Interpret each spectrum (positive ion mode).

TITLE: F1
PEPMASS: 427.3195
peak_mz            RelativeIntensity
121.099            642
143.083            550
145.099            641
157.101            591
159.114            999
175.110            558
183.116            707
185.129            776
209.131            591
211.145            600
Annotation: Best ion formula, uncertain: C28H43O3+. This scan alone may not settle the call. Some main peaks are unassigned, so the spectrum may be mixed. Eluted at 8.0 min.

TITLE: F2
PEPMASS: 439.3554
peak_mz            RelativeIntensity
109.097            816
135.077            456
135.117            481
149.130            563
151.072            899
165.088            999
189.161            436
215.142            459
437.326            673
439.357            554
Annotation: Composition C30H47O2+; not identified further. This scan alone may not settle the call. Some main peaks are unassigned, so the spectrum may be mixed. Eluted at 8.1 min.

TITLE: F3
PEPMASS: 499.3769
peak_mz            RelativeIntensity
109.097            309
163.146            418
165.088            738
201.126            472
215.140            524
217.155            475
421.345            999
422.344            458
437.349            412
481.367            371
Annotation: Composition C32H51O4+; not identified further. This scan alone may not settle the call. Some main peaks are unassigned, so the spectrum may be mixed. Eluted at 8.1 min.

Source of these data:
Organism: Atta texana
Mass spectrometer: maXis
Material: fungus garden
Method: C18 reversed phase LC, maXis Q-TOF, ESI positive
Extract: dichloromethane-methanol (2:1)
Setting: fungus garden layer B
Dataset: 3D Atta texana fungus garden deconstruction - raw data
